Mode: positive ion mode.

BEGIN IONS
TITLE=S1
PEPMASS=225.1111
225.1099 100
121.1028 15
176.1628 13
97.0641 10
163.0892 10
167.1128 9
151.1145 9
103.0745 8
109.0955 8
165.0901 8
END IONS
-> Neutral losses: C2H4O2 to 165.0901. Best ion formula, uncertain: C12H17O4+. A better scan would help confirm this. Retention 234 s.

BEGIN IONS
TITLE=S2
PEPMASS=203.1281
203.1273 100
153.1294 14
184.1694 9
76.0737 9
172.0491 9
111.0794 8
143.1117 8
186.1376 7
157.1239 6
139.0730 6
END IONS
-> Best ion formula, uncertain: C10H19O4+. Retention 232 s.

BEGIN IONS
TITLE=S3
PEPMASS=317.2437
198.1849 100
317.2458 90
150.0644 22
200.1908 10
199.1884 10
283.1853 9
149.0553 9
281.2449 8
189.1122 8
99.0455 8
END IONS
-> [M+H]+ of C16H32N2O4, probably 2-[2-(decanoylamino)ethyl-(2-hydroxyethyl)amino]acetic acid, CCCCCCCCCC(=O)NCCN(CCO)CC(=O)O. Likely class: Carboxylic acids and derivatives. A better scan would help confirm this. Confidence 0.72. Retention 235 s.
Structure candidates for C16H32N2O4 [M+H]+, most likely first: 2-[2-(decanoylamino)ethyl-(2-hydroxyethyl)amino]acetic acid, CCCCCCCCCC(=O)NCCN(CCO)CC(=O)O 72%; other 28%

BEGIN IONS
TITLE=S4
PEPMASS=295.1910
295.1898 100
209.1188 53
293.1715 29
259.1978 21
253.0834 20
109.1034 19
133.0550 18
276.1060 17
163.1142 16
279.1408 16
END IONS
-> Best ion formula, uncertain: C17H27O4+. A better scan would help confirm this. Much of the strong signal is not assigned to this ion. Retention 232 s.

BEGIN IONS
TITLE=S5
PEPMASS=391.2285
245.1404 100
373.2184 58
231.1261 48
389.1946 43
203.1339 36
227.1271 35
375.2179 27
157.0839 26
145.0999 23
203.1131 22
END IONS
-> Neutral losses: H2O to 373.2184. Best ion formula, uncertain: C19H35O8+. A better scan would help confirm this. Retention 235 s.

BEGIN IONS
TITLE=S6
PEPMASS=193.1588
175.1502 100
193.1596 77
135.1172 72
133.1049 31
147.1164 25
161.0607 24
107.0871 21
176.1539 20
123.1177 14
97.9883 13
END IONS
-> Neutral losses: C2H6O to 147.1164. Ion formula C13H21O+; adduct and structure open. A better scan would help confirm this. Retention 233 s.

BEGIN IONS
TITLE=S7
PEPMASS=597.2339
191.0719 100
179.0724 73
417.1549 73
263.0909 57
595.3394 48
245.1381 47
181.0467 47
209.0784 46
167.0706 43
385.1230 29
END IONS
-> Best ion formula, uncertain: C32H37O11+. A better scan would help confirm this. Retention 231 s.

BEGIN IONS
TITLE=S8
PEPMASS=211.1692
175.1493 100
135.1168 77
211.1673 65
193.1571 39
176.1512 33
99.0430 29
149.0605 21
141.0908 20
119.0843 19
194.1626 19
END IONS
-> Neutral losses: 2 H2O to 175.1493. Ion formula C13H23O2+; adduct and structure open. A better scan would help confirm this. Retention 235 s.

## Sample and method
Organism: Homo sapiens
MS platform: maXis
Preparation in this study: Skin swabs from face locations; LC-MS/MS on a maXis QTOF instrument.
Time: day 1, 8 hours after first use
Material: facial skin swab
Treatment: Colgate facial cleanser
Data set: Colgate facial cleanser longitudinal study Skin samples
